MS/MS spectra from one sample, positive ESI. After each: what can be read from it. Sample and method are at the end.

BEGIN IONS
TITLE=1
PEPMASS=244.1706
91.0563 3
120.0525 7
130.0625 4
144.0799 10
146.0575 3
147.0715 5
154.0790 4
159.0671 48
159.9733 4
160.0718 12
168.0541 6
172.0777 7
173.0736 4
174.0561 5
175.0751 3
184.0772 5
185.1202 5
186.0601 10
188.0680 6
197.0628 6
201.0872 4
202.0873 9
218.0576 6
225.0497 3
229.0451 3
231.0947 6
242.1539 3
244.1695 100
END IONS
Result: Likely formula C16H21NO ([M+H]+, ion C16H22NO+). Elutes at 254 s.

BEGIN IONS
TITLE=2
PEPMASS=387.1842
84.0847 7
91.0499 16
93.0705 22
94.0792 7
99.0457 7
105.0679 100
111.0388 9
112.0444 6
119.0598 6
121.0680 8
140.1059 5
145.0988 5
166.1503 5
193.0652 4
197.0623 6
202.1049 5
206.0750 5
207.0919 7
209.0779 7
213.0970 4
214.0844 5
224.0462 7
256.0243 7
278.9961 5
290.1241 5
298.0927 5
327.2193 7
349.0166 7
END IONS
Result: Best ion formula, uncertain: C22H27O6+. A better scan would help confirm this. Much of the strong signal is not assigned to this ion. Elutes at 249 s.

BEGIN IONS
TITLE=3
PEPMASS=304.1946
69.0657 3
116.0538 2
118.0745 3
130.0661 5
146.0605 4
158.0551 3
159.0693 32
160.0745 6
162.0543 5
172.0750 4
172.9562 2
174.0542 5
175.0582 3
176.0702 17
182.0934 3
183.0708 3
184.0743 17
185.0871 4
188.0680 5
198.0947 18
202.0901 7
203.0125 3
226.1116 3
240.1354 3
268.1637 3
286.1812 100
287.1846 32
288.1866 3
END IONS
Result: Best ion formula, uncertain: C18H26NO3+. Elutes at 243 s.
Peaks: 286.1812: C18H24NO2+ loss of H2O | 176.0702: C10H10NO2+ | 174.0542: C10H8NO2+ | 172.0750: C11H10NO+ | 162.0543: C9H8NO2+ | 146.0605: C9H8NO+ | 130.0661: C9H8N+

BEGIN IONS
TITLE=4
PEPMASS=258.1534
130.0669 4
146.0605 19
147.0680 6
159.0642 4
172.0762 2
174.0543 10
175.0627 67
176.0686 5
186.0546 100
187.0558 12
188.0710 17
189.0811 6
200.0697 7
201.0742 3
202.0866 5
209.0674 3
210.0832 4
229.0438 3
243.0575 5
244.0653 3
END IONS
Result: Likely calcium adduct ion: CaC13H25NNa+. Elutes at 268 s.

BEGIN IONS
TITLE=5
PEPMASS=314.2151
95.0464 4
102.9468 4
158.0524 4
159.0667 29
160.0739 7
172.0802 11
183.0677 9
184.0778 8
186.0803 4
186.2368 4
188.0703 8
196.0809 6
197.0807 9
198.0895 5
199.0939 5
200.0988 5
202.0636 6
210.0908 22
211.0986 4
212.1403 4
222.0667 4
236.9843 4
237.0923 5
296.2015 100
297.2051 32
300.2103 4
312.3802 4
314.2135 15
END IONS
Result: Best ion formula, uncertain: C20H28NO2+. A better scan would help confirm this. Elutes at 253 s.
Peaks: 314.2135: C20H28NO2+ precursor | 296.2015: C20H26NO+ loss of H2O | 198.0895: C13H12NO+ | 188.0703: C11H10NO2+ | 184.0778: C12H10NO+ | 160.0739: C10H10NO+
Candidates for C20H27NO2 [M+H]+, with the chance of each: 1-hydroxy-2-[(Z)-undec-4-enyl]quinolin-4-one, CCCCCCC=CCCCc1cc(=O)c2ccccc2n1O, p=5% | 1-methoxy-3-methyl-2-[(E)-non-2-enyl]quinolin-4-one, CCCCCCC=CCc1c(C)c(=O)c2ccccc2n1OC, p=5% | 2-((Z)-undec-4'-enyl)-4-hydroxyquinoline N-oxide, CCCCCCC=CCCCc1cc(O)c2ccccc2[n+]1[O-], p=4% | other, p=86%

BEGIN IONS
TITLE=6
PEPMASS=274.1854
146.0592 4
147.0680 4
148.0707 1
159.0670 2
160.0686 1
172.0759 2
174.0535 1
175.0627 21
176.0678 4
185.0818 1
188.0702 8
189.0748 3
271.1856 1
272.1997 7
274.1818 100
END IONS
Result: Likely calcium adduct ion: CaC16H28N+. Elutes at 274 s.

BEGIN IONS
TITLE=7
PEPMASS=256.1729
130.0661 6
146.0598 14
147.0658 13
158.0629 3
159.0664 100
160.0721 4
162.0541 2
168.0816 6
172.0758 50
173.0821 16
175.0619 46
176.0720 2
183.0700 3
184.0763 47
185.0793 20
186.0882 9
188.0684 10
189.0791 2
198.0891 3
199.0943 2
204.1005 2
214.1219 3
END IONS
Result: Likely calcium adduct ion: CaC13H28O2+. Elutes at 258 s.

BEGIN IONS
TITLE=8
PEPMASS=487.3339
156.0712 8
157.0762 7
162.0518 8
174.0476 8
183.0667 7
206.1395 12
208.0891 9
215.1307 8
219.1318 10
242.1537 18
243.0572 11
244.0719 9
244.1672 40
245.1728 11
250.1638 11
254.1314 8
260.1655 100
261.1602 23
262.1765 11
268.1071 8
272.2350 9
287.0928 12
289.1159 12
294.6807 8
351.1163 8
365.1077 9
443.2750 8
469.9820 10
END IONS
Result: Ion formula C32H43N2O2+; adduct and structure open. A better scan would help confirm this. Elutes at 243 s.
Peaks: 272.2350: C19H30N+ | 261.1602: C15H21N2O2+ | 260.1655: C16H22NO2+ | 244.1672: C16H22NO+ | 242.1537: C16H20NO+ | 157.0762: C10H9N2+
Candidates for C16H21NO [2M+H]+, with the chance of each: 3-Hydroxymorphinan, Oc1ccc2c(c1)C13CCCCC1C(C2)NCC3, p=26% | HHQ, CCCCCCCc1cc(=O)c2ccccc2[nH]1, p=8% | 2-hexyl-1-methylquinolin-4-one, CCCCCCc1cc(=O)c2ccccc2n1C, p=8% | CN1CC23CCCCC2C1Cc1ccc(O)cc13, p=5% | other, p=53%

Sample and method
Organism: Pseudomonas aeruginosa
Mass spectrometer: microTOF LC
Extract: ethyl acetate/methanol
Strain: PA14
Genotype: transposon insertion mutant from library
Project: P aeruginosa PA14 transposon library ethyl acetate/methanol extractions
